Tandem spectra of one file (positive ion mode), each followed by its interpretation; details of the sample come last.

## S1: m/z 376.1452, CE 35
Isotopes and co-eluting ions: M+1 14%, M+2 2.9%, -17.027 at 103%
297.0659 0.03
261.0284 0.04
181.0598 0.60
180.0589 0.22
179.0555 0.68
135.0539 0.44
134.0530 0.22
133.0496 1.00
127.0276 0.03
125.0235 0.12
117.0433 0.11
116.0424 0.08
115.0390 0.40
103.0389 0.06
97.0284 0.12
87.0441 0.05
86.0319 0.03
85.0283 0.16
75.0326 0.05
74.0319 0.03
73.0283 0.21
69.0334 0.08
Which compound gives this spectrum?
Tentatively Lactobionic acid, O=C(O)C(O)C(O)C(OC1OC(CO)C(O)C(O)C1O)C(O)CO or a related isomer (C12H22O12, [M+NH4]+). Confidence 0.69. tR 546 s.
Fragment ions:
69.0334 = C4H5O+
73.0283 = C3H5O2+
85.0283 = C4H5O2+
87.0441 = C4H7O2+
97.0284 = C5H5O2+
103.0389 = C4H7O3+
115.0390 = C5H7O3+
125.0235 = C6H5O3+
133.0496 = C5H9O4+
179.0555 = C6H11O6+
Ranked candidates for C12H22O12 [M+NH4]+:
Lactobionic acid, O=C(O)C(O)C(O)C(OC1OC(CO)C(O)C(O)C1O)C(O)CO 0.69
O=C(O)C(O)C(O)C(OC1OC(O)C(CO)C(O)C1O)C(O)CO 0.03
none of these 0.28

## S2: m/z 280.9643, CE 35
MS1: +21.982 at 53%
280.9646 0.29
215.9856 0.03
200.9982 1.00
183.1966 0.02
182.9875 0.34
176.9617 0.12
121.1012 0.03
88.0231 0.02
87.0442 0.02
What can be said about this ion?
Precursor loses HPO3 to 200.9982, H3PO4 to 182.9875. Candidate ion formulas, none certain: C4H11O8P2S+ 0.11. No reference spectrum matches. tR 540 s.

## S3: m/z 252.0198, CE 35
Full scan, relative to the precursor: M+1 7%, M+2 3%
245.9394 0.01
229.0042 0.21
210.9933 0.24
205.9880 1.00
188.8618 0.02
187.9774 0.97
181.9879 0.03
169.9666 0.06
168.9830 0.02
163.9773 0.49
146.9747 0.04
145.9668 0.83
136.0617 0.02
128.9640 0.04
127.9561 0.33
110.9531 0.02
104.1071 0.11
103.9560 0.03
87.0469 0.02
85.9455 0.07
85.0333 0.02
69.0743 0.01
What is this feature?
Reads as inorganic or metal-containing ion. Confidence 0.80. tR 538 s.

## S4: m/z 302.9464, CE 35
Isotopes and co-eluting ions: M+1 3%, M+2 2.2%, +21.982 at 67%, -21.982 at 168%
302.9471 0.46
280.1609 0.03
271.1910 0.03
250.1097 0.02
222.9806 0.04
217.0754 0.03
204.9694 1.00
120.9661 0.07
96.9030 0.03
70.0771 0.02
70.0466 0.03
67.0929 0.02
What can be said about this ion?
Reads as inorganic or metal-containing ion. A better scan would help confirm this. Confidence 0.78. tR 535 s.

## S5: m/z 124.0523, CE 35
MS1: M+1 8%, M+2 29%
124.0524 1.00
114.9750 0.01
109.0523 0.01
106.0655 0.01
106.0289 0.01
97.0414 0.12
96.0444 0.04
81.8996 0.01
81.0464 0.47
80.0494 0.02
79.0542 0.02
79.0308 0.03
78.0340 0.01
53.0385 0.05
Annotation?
Precursor loses HCN to 97.0414, HNCO to 81.0464. By mass alone: 96.0444 C5H6NO+, 80.0494 C5H6N+, 79.0542 C6H7+, 53.0385 C4H5+. No confident formula. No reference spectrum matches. tR 536 s.

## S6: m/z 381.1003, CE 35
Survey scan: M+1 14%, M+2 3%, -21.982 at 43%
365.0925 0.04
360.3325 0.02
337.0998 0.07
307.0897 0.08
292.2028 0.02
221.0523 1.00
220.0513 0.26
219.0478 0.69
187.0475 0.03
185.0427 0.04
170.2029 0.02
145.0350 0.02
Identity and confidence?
Ion formula probably C12H22NaO12+. tR 544 s.

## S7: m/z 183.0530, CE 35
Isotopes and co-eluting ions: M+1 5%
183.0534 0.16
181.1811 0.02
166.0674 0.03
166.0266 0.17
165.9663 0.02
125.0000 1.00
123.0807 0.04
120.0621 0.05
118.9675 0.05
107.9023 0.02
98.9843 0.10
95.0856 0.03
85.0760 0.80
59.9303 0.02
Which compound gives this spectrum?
Ion formula probably C4H12N2O4P+. Confidence 0.79. tR 535 s.
Fragment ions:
85.0760 = C4H9N2+ loss of H3PO4
98.9843 = H4O4P+ loss of C4H8N2
125.0000 = C2H6O4P+ loss of C2H6N2
166.0266 = C4H9NO4P+ loss of NH3
183.0534 = C4H12N2O4P+ (precursor)

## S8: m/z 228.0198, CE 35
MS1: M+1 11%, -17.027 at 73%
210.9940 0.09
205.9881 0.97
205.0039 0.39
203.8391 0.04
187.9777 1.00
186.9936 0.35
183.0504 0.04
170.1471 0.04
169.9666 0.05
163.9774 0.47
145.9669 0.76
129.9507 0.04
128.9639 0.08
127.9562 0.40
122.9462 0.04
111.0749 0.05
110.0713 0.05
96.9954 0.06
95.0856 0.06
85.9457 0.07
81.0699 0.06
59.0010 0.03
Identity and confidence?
Reads as inorganic or metal-containing ion. Confidence 0.80. tR 537 s.

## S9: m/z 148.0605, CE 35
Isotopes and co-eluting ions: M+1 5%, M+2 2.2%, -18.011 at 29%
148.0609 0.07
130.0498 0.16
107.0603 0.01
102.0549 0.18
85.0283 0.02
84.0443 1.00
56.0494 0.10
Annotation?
Tentatively glutamic acid, NC(CCC(=O)O)C(=O)O (C5H9NO4, [M+H]+). Class: Carboxylic acids and derivatives. Confidence 0.70. tR 538 s.
Fragment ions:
56.0494 = C3H6N+ loss of C2H4O4
84.0443 = C4H6NO+ loss of CH2O2 + H2O
102.0549 = C4H8NO2+ loss of CH2O2
130.0498 = C5H8NO3+ loss of H2O
148.0609 = C5H10NO4+ (precursor)
Ranked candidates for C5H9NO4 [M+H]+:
glutamic acid, NC(CCC(=O)O)C(=O)O 0.70
none of these 0.30

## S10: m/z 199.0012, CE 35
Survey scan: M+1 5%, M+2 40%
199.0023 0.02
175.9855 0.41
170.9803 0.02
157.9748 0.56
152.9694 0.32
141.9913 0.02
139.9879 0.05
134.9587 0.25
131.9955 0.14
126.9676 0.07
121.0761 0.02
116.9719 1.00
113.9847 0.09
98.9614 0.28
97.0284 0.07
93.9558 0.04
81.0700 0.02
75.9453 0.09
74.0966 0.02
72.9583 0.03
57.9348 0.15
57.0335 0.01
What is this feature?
Reads as inorganic or metal-containing ion. Confidence 0.80. tR 544 s.

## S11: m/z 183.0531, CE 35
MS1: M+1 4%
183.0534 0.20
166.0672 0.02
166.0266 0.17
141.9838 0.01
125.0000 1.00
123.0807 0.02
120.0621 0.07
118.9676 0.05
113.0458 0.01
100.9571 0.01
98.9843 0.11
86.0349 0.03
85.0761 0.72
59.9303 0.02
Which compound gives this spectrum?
Ion formula probably C4H12N2O4P+. Confidence 0.79. tR 540 s.
Fragment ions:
85.0761 = C4H9N2+ loss of H3PO4
98.9843 = H4O4P+ loss of C4H8N2
125.0000 = C2H6O4P+ loss of C2H6N2
166.0266 = C4H9NO4P+ loss of NH3
183.0534 = C4H12N2O4P+ (precursor)

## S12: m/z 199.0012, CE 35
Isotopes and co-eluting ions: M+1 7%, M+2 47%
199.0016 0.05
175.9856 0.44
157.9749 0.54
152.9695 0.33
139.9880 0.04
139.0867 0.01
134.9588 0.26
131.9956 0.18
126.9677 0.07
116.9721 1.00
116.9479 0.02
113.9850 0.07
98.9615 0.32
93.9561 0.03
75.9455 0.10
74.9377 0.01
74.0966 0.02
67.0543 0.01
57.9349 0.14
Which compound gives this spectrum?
Reads as inorganic or metal-containing ion. Confidence 0.80. tR 539 s.

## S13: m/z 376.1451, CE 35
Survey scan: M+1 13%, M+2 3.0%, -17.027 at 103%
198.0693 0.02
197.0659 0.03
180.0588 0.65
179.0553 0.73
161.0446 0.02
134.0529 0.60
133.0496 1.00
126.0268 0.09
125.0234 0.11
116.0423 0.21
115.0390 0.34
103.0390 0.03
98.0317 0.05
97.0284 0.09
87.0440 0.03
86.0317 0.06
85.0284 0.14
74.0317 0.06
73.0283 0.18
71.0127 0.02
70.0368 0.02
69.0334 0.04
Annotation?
Likely Lactobionic acid, O=C(O)C(O)C(O)C(OC1OC(CO)C(O)C(O)C1O)C(O)CO or a close isomer (C12H22O12, [M+NH4]+). Confidence 0.72. tR 543 s.
Fragment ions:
69.0334 = C4H5O+
73.0283 = C3H5O2+
85.0284 = C4H5O2+
97.0284 = C5H5O2+
115.0390 = C5H7O3+
125.0234 = C6H5O3+
133.0496 = C5H9O4+
179.0553 = C6H11O6+
Ranked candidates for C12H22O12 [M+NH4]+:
Lactobionic acid, O=C(O)C(O)C(O)C(OC1OC(CO)C(O)C(O)C1O)C(O)CO 0.72
O=C(O)C(O)C(O)C(OC1OC(O)C(CO)C(O)C1O)C(O)CO 0.03
none of these 0.25

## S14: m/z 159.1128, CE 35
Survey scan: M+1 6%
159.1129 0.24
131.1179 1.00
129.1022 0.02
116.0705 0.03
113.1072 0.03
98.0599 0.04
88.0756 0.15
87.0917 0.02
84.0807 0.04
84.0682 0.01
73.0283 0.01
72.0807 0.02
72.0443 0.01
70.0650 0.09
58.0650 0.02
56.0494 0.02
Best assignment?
[M+H]+ of C7H14N2O2, probably 4-(2-hydroxyethyl)piperazine-1-carbaldehyde, O=CN1CCN(CCO)CC1. Class: Diazinanes. Confidence 0.74. tR 541 s.
Fragment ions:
70.0650 = C4H8N+ loss of C3H7NO2
84.0807 = C5H10N+ loss of C2H5NO2
88.0756 = C4H10NO+ loss of C3H5NO
98.0599 = C5H8NO+ loss of C2H7NO
131.1179 = C6H15N2O+ loss of CO
159.1129 = C7H15N2O2+ (precursor)
Ranked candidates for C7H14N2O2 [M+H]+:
4-(2-hydroxyethyl)piperazine-1-carbaldehyde, O=CN1CCN(CCO)CC1 0.74
1-(2-hydroxyethyl)-3-methylpiperazin-2-one, CC1NCCN(CCO)C1=O 0.03
none of these 0.23

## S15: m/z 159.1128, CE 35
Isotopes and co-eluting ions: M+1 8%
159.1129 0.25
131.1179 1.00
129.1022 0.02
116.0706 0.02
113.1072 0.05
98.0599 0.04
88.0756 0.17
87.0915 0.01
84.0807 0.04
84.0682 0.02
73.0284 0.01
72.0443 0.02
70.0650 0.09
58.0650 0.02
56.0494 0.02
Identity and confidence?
[M+H]+ of C7H14N2O2, probably 4-(2-hydroxyethyl)piperazine-1-carbaldehyde, O=CN1CCN(CCO)CC1. Class: Diazinanes. Confidence 0.74. tR 536 s.
Fragment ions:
70.0650 = C4H8N+ loss of C3H7NO2
88.0756 = C4H10NO+ loss of C3H5NO
98.0599 = C5H8NO+ loss of C2H7NO
113.1072 = C6H13N2+ loss of CH2O2
131.1179 = C6H15N2O+ loss of CO
159.1129 = C7H15N2O2+ (precursor)
Ranked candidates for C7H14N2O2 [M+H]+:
4-(2-hydroxyethyl)piperazine-1-carbaldehyde, O=CN1CCN(CCO)CC1 0.74
1-(2-hydroxyethyl)-3-methylpiperazin-2-one, CC1NCCN(CCO)C1=O 0.03
none of these 0.23

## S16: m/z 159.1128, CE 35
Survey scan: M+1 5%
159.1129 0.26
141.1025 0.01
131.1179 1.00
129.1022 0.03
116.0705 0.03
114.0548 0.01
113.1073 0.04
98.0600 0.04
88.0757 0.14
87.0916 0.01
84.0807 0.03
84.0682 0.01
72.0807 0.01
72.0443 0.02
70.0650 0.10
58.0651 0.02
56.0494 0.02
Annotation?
[M+H]+ of C7H14N2O2, probably 4-(2-hydroxyethyl)piperazine-1-carbaldehyde, O=CN1CCN(CCO)CC1. Class: Diazinanes. Confidence 0.74. tR 546 s.
Fragment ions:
70.0650 = C4H8N+ loss of C3H7NO2
88.0757 = C4H10NO+ loss of C3H5NO
98.0600 = C5H8NO+ loss of C2H7NO
113.1073 = C6H13N2+ loss of CH2O2
131.1179 = C6H15N2O+ loss of CO
159.1129 = C7H15N2O2+ (precursor)
Ranked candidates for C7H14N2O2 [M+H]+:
4-(2-hydroxyethyl)piperazine-1-carbaldehyde, O=CN1CCN(CCO)CC1 0.74
1-(2-hydroxyethyl)-3-methylpiperazin-2-one, CC1NCCN(CCO)C1=O 0.03
none of these 0.23

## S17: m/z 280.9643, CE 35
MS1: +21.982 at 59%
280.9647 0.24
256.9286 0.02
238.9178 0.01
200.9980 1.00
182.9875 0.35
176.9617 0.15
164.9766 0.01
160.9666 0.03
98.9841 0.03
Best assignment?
Precursor loses HPO3 to 200.9980, H3PO4 to 182.9875. Candidate ion formulas, none certain: C4H11O8P2S+ 0.09. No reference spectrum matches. tR 535 s.

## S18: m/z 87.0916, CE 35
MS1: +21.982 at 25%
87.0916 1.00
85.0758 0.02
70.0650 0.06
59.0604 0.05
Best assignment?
Tentatively Piperazine, C1CNCCN1 or a related isomer (C4H10N2, [M+H]+). Confidence 0.53. tR 540 s.
Fragment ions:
59.0604 = C2H7N2+ loss of C2H4
70.0650 = C4H8N+ loss of NH3
87.0916 = C4H11N2+ (precursor)
Ranked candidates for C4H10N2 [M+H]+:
Piperazine, C1CNCCN1 0.48
none of these 0.52

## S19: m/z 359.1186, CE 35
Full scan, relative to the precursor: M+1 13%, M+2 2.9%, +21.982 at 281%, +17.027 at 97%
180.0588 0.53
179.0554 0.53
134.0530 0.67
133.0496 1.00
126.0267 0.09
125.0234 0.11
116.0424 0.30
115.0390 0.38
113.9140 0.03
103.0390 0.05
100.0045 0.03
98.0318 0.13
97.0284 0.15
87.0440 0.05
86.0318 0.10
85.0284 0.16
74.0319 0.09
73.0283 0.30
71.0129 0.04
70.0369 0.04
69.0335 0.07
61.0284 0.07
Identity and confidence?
Likely Lactobionic acid, O=C(O)C(O)C(O)C(OC1OC(CO)C(O)C(O)C1O)C(O)CO or a close isomer (C12H22O12, [M+H]+). Class: Fatty Acyls. Confidence 0.77. tR 543 s.
Fragment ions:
61.0284 = C2H5O2+
69.0335 = C4H5O+
73.0283 = C3H5O2+
85.0284 = C4H5O2+
87.0440 = C4H7O2+
97.0284 = C5H5O2+
103.0390 = C4H7O3+
115.0390 = C5H7O3+
125.0234 = C6H5O3+
133.0496 = C5H9O4+
179.0554 = C6H11O6+
Ranked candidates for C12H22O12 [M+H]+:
Lactobionic acid, O=C(O)C(O)C(O)C(OC1OC(CO)C(O)C(O)C1O)C(O)CO 0.77
melibionic acid, O=C(O)C(O)C(O)C(O)C(O)COC1OC(CO)C(O)C(O)C1O 0.04
none of these 0.19

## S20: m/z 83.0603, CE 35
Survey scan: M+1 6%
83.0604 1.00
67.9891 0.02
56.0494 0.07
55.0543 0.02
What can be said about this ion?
Likely formula C4H6N2 ([M+H]+, ion C4H7N2+). Confidence 0.77. tR 541 s.
Fragment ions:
56.0494 = C3H6N+ loss of HCN
83.0604 = C4H7N2+ (precursor)
Ranked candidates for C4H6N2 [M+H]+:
Fomepizole, Cc1cn[nH]c1 0.33
1-Methylimidazole, Cn1ccnc1 0.08
2-Methylimidazole, Cc1ncc[nH]1 0.06
none of these 0.53

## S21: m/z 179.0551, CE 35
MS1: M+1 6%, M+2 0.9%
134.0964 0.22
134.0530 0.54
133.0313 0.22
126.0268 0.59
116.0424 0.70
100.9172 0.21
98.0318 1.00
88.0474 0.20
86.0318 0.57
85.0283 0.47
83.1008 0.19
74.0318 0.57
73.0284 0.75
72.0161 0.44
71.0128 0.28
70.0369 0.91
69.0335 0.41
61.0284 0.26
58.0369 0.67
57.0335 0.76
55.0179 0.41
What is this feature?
Ion formula C6H11O6+; adduct and structure open. Possibly formed in the source. Much of the strong signal is not assigned to this ion. tR 546 s.

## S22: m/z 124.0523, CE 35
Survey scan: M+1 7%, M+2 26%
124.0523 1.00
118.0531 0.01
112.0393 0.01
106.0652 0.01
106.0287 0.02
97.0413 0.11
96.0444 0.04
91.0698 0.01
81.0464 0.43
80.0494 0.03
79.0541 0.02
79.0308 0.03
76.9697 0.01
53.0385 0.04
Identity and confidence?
Precursor loses HCN to 97.0413, HNCO to 81.0464. By mass alone: 96.0444 C5H6NO+, 80.0494 C5H6N+, 53.0385 C4H5+. No confident formula. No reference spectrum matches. tR 540 s.

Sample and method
Organism: Homo sapiens
Mass spectrometer: Thermo Orbitrap Fusion Lumos Tribrid
This injection: clinical group: leukemia; method: HILIC positive mode; material: pre-infusion CD19 CAR-T cells; outcome: Short term responders; sample source: CAR-T cells
Dataset: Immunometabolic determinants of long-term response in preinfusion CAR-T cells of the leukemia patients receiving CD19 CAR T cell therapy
